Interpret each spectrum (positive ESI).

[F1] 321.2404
79.0544 0.06 [C6H7+]
81.0700 0.28 [C6H9+]
83.0857 0.11 [C6H11+]
91.0542 0.06 [C7H7+]
93.0699 0.13 [C7H9+]
95.0855 0.27 [C7H11+]
97.1012 0.07 [C7H13+]
105.0700 0.07 [C8H9+]
107.0857 0.13 [C8H11+]
109.1013 0.25 [C8H13+]
111.1169 0.05 [C8H15+]
119.0857 0.11 [C9H11+]
121.1011 0.16 [C9H13+]
123.1169 0.11 [C9H15+]
131.0855 0.06 [C10H11+]
133.1010 0.09 [C10H13+]
135.1167 0.16 [C10H15+]
137.1325 0.06 [C10H17+]
147.1167 0.11 [C11H15+]
149.1328 0.13 [C11H17+]
151.1475 0.04 [C11H19+]
161.1325 0.08 [C12H17+]
163.1484 0.07 [C12H19+]
173.1328 0.04 [C13H17+]
175.1487 0.06 [C13H19+]
189.1634 0.05
191.1068 0.05
201.1637 0.06 [C15H21+]
209.1178 0.05
245.2268 0.05 [C18H29+]
265.1798 1.00
271.2415 0.11
285.2567 0.06
303.2313 0.10
303.2668 0.07
Ion C18H34NaO3+, likely [M+Na]+ of C18H34O3; structure open. This ion alone may not settle the call. Confidence 0.76. RT = 5.7 min

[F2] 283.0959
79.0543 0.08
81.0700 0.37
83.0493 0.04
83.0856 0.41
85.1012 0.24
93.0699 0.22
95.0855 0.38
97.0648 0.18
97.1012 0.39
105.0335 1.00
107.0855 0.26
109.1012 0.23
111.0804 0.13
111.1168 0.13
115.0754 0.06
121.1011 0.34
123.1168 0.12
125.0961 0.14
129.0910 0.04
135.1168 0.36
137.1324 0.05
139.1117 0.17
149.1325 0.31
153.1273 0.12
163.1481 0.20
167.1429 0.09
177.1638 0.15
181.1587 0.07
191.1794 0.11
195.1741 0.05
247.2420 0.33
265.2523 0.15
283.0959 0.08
Best ion formula, uncertain: C17H15O4+. RT = 5.6 min

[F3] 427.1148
105.0335 1.00 [C7H5O+]
283.0963 0.78 [C17H15O4+]
410.3054 0.11
427.1157 0.12 [C24H20NaO6+ precursor]
Tentatively Glyceryl tribenzoate, O=C(OCC(COC(=O)c1ccccc1)OC(=O)c1ccccc1)c1ccccc1 (C24H20O6, [M+Na]+). Class: Benzene and substituted derivatives. Confidence 0.56. RT = 5.6 min.
Ranked candidates for C24H20O6 [M+Na]+: Glyceryl tribenzoate, O=C(OCC(COC(=O)c1ccccc1)OC(=O)c1ccccc1)c1ccccc1, p=0.56; CC1=C(C)C(=O)C(COC(=O)c2ccccc2)=C(COC(=O)c2ccccc2)C1=O, p=0.06; 3,3-dibenzoyloxypropyl benzoate, O=C(OCCC(OC(=O)c1ccccc1)OC(=O)c1ccccc1)c1ccccc1, p=0.04; none of these, p=0.34

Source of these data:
Source: Homo sapiens
Mass spectrometer: Q Exactive
Study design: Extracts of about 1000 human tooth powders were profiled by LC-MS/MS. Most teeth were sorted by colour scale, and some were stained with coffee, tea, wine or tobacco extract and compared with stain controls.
Clinical group: no disease reported
Method: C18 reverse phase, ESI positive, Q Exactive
Extract: methanol-water (1:1)
Material: tooth powder
Project: phase2 1000 teeth
